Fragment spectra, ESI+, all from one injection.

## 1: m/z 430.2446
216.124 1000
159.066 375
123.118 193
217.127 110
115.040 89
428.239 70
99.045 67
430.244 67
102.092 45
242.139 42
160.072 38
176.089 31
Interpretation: Likely COC(=O)CCC(=O)OCCN1C(C)(C)CC(OC(=O)CCC(=O)OC)CC1(C)C (C21H35NO8, [M+H]+). Likely class: Carboxylic acids and derivatives. Confidence 0.77. Retention time: 211 s.
Structure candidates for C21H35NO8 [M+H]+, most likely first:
  COC(=O)CCC(=O)OCCN1C(C)(C)CC(OC(=O)CCC(=O)OC)CC1(C)C: 0.77
  none of these: 0.23
Annotated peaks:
  242.139: C12H20NO4+
  216.124: C10H18NO4+
  159.066: C7H11O4+ from *CCOC(=O)CCC(=O)OC
  123.118: C9H15+
  115.040: C5H7O3+ from *C(=O)CCC(=O)OC
  102.092: C5H12NO+
  99.045: C5H7O2+

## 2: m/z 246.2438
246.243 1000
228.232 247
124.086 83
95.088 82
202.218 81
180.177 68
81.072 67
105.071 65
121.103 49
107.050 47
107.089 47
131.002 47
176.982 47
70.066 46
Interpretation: Best ion formula, uncertain: C14H32NO2+. Retention time: 276 s.

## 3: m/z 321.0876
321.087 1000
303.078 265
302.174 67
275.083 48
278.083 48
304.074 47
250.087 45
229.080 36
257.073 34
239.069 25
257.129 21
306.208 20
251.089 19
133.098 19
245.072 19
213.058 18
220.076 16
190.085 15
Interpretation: C18H13N2O4+; most likely C18H12N2O4 as [M+H]+. No structure assigned. Confidence 0.89. Retention time: 222 s.
Annotated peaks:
  321.087: C18H13N2O4+ (precursor)
  303.078: C18H11N2O3+ (loss of H2O)
  278.083: C17H12NO3+ (loss of HNCO)
  275.083: C17H11N2O2+ (loss of CH2O2)
  257.073: C17H9N2O+ (loss of CH2O2 + H2O)
  250.087: C16H12NO2+ (loss of C2HNO2)
  245.072: C16H9N2O+ (loss of C2H4O3)
  220.076: C15H10NO+

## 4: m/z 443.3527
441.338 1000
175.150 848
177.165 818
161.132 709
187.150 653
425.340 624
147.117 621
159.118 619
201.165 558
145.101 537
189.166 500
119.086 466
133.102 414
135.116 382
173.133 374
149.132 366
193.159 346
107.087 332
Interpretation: The ion is C29H47O3+. Confidence 0.98. Retention time: 397 s.
Structure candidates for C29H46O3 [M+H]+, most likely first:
  CC1(C)CCC2C(=O)CC3(C)C(=CCC4C5(C)CCC(O)C(C)(CO)C5CCC43C)C2C1 (in silico): 0.09
  CC1(C=O)CCC2(C)CCC3(C)C(=CCC4C5(C)CCC(O)C(C)(O)C5CCC43C)C2C1: 0.07
  2alpha,3beta,23-trihydroxy-12,17-dien-28-norursane, CC1CCC2=C(C3=CCC4C5(C)CC(O)C(O)C(C)(CO)C5CCC4(C)C3(C)CC2)C1C: 0.04
  none of these: 0.80
Annotated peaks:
  425.340: C29H45O2+ (loss of H2O)
  201.165: C15H21+
  193.159: C13H21O+
  189.166: C14H21+
  187.150: C14H19+
  177.165: C13H21+
  175.150: C13H19+
  173.133: C13H17+
  161.132: C12H17+
  159.118: C12H15+
  149.132: C11H17+
  147.117: C11H15+
  145.101: C11H13+
  133.102: C10H13+
  119.086: C9H11+
  107.087: C8H11+

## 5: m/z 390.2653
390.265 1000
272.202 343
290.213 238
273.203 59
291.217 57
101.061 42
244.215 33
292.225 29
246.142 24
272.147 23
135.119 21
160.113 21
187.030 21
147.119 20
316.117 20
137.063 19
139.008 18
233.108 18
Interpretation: C23H36NO4+; most likely C23H35NO4 as [M+H]+. No structure assigned. A better scan would help confirm this. Confidence 0.73. Retention time: 271 s.
Annotated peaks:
  390.265: C23H36NO4+ (precursor)
  290.213: C18H28NO2+
  272.202: C18H26NO+
  160.113: C11H14N+
  101.061: C5H9O2+

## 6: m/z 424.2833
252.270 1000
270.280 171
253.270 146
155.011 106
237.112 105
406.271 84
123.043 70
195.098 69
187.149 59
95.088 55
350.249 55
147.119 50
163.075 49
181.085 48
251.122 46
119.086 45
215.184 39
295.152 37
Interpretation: C20H43NO6P+; most likely C20H42NO6P as [M+H]+. No structure assigned. Likely class: Glycerophospholipids. Confidence 0.84. Retention time: 375 s.
Annotated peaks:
  406.271: C20H41NO5P+ (loss of H2O)
  350.249: C17H37NO4P+ (loss of C3H6O2)
  270.280: C17H36NO+
  252.270: C17H34N+
  187.149: C14H19+
  163.075: C10H11O2+
  155.011: C3H8O5P+
  147.119: C11H15+
  119.086: C9H11+

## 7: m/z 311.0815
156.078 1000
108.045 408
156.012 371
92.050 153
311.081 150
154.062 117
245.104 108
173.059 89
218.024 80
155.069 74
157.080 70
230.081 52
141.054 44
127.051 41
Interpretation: Likely Sulfadimethoxine, COc1cc(NS(=O)(=O)c2ccc(N)cc2)nc(OC)n1 (C12H14N4O4S, [M+H]+). Likely class: Benzene and substituted derivatives. Confidence 0.79. Retention time: 235 s.
Structure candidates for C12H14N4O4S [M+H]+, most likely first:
  Sulfadimethoxine, COc1cc(NS(=O)(=O)c2ccc(N)cc2)nc(OC)n1: 0.79
  sulphamoprine, COc1cc(OC)nc(NS(=O)(=O)c2ccc(N)cc2)n1: 0.09
  Sulfadoxine, COc1ncnc(NS(=O)(=O)c2ccc(N)cc2)c1OC: 0.05
  none of these: 0.07
Annotated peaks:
  311.081: C12H15N4O4S+ (precursor)
  245.104: C12H13N4O2+ (loss of H2O2S)
  218.024: C6H8N3O4S+ from *S(=O)(=O)Nc1cc(OC)nc(OC)n1
  156.078: C6H10N3O2+ from *Nc1cc(OC)nc(OC)n1
  156.012: C6H6NO2S+ from *S(=O)(=O)c1ccc(N)cc1
  154.062: C6H8N3O2+ from *Nc1cc(OC)nc(OC)n1
  127.051: C5H7N2O2+
  108.045: C6H6NO+
  92.050: C6H6N+ from *c1ccc(N)cc1

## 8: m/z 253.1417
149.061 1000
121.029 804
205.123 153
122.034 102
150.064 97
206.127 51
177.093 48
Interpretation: The ion is C12H22NaO4+. Another ion of the same compound would help confirm this. Retention time: 289 s.

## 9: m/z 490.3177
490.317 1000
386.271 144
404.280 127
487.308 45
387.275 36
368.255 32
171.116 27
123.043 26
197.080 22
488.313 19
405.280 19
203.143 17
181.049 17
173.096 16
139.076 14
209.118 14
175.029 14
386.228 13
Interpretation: Best ion formula, uncertain: C28H44NO6+. A better scan would help confirm this. Confidence 0.80. Retention time: 285 s.
Annotated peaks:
  490.317: C28H44NO6+ (precursor)
  404.280: C24H38NO4+ (loss of C4H6O2)
  386.271: C24H36NO3+
  209.118: C12H17O3+
  203.143: C14H19O+
  197.080: C10H13O4+
  173.096: C12H13O+
  139.076: C8H11O2+

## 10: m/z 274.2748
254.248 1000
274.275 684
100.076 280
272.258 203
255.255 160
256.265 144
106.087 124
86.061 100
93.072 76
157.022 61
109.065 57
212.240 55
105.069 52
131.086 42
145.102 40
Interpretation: The ion is C16H36NO2+. Retention time: 322 s.

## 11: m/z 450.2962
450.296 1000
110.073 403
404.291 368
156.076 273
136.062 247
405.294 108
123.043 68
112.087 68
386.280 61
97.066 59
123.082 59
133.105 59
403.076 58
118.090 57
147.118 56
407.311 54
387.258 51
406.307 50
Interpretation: Best ion formula, uncertain: C24H40N3O5+. Likely class: Carboxylic acids and derivatives. Confidence 0.55. Retention time: 256 s.
Annotated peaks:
  450.296: C24H40N3O5+ (precursor)
  406.307: C23H40N3O3+ (loss of CO2)
  404.291: C23H38N3O3+ (loss of CH2O2)
  386.280: C23H36N3O2+ (loss of CH2O2 + H2O)
  147.118: C11H15+
  136.062: C4H10NO4+
  123.082: C8H11O+
  112.087: C5H10N3+
  110.073: C5H8N3+
  97.066: C6H9O+

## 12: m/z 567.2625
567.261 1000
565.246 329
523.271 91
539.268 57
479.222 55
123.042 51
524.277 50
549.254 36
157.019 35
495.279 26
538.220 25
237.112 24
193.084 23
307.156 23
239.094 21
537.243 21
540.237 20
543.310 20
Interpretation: Losses from the precursor: H2O to 549.254, CO to 539.268. No formula scored well. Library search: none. Retention time: 416 s.

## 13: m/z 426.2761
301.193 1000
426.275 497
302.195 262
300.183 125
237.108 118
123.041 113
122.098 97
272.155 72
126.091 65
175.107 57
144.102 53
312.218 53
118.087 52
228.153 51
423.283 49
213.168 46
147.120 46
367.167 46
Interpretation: By mass alone: 122.098 C8H12N+, 118.087 C5H12NO2+. No formula scored well. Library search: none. Retention time: 268 s.

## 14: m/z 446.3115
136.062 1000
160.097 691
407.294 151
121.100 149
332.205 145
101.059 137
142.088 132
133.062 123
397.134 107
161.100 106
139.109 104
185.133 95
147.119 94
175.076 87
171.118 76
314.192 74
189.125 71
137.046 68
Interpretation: By mass alone: 171.118 C13H15+. No formula scored well. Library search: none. Retention time: 262 s.

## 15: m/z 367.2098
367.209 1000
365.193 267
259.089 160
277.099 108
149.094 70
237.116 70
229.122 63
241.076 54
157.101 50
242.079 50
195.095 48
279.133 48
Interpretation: Best ion formula, uncertain: C18H32NaO6+. A better scan would help confirm this. Retention time: 241 s.

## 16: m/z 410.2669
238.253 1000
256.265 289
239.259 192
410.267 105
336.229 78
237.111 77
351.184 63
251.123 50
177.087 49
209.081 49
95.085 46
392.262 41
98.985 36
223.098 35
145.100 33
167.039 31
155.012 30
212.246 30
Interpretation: Probably LPE O-14:1, C19H40NO6P, as [M+H]+. Confidence 0.90. Retention time: 358 s.
Annotated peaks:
  410.267: C19H41NO6P+ (precursor)
  336.229: C16H35NO4P+ (loss of C3H6O2)
  256.265: C16H34NO+
  238.253: C16H32N+
  95.085: C7H11+

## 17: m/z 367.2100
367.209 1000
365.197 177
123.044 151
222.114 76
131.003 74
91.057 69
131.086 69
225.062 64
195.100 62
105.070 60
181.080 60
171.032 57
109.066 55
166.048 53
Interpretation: Best ion formula, uncertain: C18H32NaO6+. A better scan would help confirm this. Retention time: 255 s.

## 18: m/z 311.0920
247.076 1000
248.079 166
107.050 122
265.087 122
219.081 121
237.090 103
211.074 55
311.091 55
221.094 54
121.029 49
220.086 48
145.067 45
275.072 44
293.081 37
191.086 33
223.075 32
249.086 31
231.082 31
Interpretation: C18H15O5+; most likely C18H14O5 as [M+H]+. No structure assigned. Confidence 0.88. Retention time: 212 s.
Annotated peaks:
  311.091: C18H15O5+ (precursor)
  275.072: C18H11O3+ (loss of 2 H2O)
  265.087: C17H13O3+ (loss of CH2O2)
  247.076: C17H11O2+ (loss of CH2O2 + H2O)
  237.090: C16H13O2+ (loss of C2H2O3)
  219.081: C16H11O+ (loss of C2H4O4)
  145.067: C10H9O+
  121.029: C7H5O2+
  107.050: C7H7O+

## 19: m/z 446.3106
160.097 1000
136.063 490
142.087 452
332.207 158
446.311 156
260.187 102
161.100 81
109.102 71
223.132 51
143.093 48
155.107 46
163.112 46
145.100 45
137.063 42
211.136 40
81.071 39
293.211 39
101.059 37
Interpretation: Best ion formula, uncertain: C23H44NO7+. Confidence 0.54. Retention time: 260 s.
Structure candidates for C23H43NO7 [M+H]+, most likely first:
  CCC1CCC(C)C(OC2C(C)CC(C)C(OC3OCC(C)(O)C(NC)C3O)C2O)O1: 0.33
  none of these: 0.67
Annotated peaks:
  446.311: C23H44NO7+ (precursor)
  332.207: C16H30NO6+
  260.187: C13H26NO4+
  163.112: C11H15O+
  160.097: C7H14NO3+
  155.107: C9H15O2+
  142.087: C7H12NO2+
  109.102: C8H13+

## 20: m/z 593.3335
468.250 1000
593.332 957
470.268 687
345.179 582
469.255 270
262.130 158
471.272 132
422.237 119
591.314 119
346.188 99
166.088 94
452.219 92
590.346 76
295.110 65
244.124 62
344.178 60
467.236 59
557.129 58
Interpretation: [M+H]+ of C33H44N4O6; best candidate, uncertain: Urobilinogen, CCC1=C(C)C(Cc2[nH]c(Cc3[nH]c(CC4NC(=O)C(C)=C4CC)c(C)c3CCC(=O)O)c(CCC(=O)O)c2C)NC1=O. Confidence 0.57. Retention time: 248 s.
Structure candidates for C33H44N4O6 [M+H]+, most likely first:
  Urobilinogen, CCC1=C(C)C(Cc2[nH]c(Cc3[nH]c(CC4NC(=O)C(C)=C4CC)c(C)c3CCC(=O)O)c(CCC(=O)O)c2C)NC1=O: 0.57
  CCC=C(C)C(Cc1[nH]c(C=C2N=C(CC3NC(=O)C(C)=C3CC)C(C)=C2CCC(=O)O)c(CCC(=O)O)c1C)NC=O: 0.04
  CCC1=C(C)C(Cc2[nH]c(Cc3[nH]c(CC4NC(=O)C(CC)=C4C)c(C)c3CCC(=O)O)c(CCC(=O)O)c2C)NC1=O: 0.04
  none of these: 0.35
Annotated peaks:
  593.332: C33H45N4O6+ (precursor)
  468.250: C26H34N3O5+
  467.236: C30H31N2O3+
  452.219: C25H30N3O5+
  422.237: C26H32NO4+
  345.179: C14H25N4O6+
  344.178: C22H22N3O+
  295.110: C17H15N2O3+
  262.130: C11H20NO6+
  166.088: C9H12NO2+

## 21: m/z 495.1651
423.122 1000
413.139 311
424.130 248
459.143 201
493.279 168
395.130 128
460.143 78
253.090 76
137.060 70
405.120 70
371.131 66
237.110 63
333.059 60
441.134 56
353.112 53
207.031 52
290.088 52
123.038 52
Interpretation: Best ion formula, uncertain: C27H27O9+. Confidence 0.52. Retention time: 236 s.
Annotated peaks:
  459.143: C27H23O7+ (loss of 2 H2O)
  441.134: C27H21O6+ (loss of 3 H2O)
  423.122: C27H19O5+ (loss of H8O4)
  413.139: C26H21O5+ (loss of CH6O4)
  405.120: C20H21O9+ (loss of C7H6)
  395.130: C26H19O4+
  371.131: C24H19O4+
  333.059: C16H13O8+
  207.031: C10H7O5+

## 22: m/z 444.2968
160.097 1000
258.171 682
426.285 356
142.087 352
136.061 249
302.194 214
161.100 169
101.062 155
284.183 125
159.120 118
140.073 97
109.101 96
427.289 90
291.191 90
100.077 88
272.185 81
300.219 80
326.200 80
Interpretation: Best ion formula, uncertain: C23H42NO7+. This spectrum alone may not be enough to confirm it. Confidence 0.63. Retention time: 247 s.
Annotated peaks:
  426.285: C23H40NO6+ (loss of H2O)
  326.200: C17H28NO5+
  300.219: C16H30NO4+
  272.185: C14H26NO4+
  258.171: C13H24NO4+
  160.097: C7H14NO3+
  109.101: C8H13+
  101.062: C5H9O2+

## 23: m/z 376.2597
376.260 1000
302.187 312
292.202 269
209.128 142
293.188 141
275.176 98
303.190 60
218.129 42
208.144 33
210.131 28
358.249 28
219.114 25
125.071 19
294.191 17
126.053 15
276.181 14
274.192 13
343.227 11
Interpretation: Likely CC(C)(C)C(=O)Nc1cc(NC(=O)C(C)(C)C)cc(NC(=O)C(C)(C)C)c1 (C21H33N3O3, [M+H]+). Confidence 0.70. Retention time: 331 s.
Structure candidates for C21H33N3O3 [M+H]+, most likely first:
  CC(C)(C)C(=O)Nc1cc(NC(=O)C(C)(C)C)cc(NC(=O)C(C)(C)C)c1: 0.70
  none of these: 0.30
Annotated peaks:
  376.260: C21H34N3O3+ (precursor)
  358.249: C21H32N3O2+ (loss of H2O)
  302.187: C17H24N3O2+ (loss of C4H10O)
  293.188: C16H25N2O3+ (loss of C5H9N)
  292.202: C16H26N3O2+ from *Nc1cc(NC(=O)C(C)(C)C)cc(NC(=O)C(C)(C)C)c1
  275.176: C16H23N2O2+ from *c1cc(NC(=O)C(C)(C)C)cc(NC(=O)C(C)(C)C)c1
  274.192: C16H24N3O+
  219.114: C12H15N2O2+
  218.129: C12H16N3O+
  209.128: C11H17N2O2+
  125.071: C6H9N2O+

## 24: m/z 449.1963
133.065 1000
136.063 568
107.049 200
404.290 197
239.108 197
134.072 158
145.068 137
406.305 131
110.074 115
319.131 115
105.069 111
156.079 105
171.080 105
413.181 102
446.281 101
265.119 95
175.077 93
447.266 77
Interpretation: C27H29O6+; most likely C27H28O6 as [M+H]+. No structure assigned. A better scan would help confirm this. Confidence 0.84. Retention time: 267 s.
Annotated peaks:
  239.108: C16H15O2+
  175.077: C11H11O2+
  171.080: C12H11O+
  133.065: C9H9O+
  107.049: C7H7O+

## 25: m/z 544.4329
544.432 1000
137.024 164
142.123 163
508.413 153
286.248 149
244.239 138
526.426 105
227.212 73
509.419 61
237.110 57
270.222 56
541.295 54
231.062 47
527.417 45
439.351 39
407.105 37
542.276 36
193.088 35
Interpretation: Losses from the precursor: H2O to 526.426, 2 H2O to 508.413. No formula scored well. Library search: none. Retention time: 258 s.

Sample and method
Species: Ceratotherium simum simum
Instrument: maXis
Study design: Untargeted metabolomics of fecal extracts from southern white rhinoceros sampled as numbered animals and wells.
Sample metadata: extract: methanol; material: feces; method: C18 RP-UHPLC, positive mode, Bruker maXis Impact
Data set: SD Zoo - TheWilds - Maxis
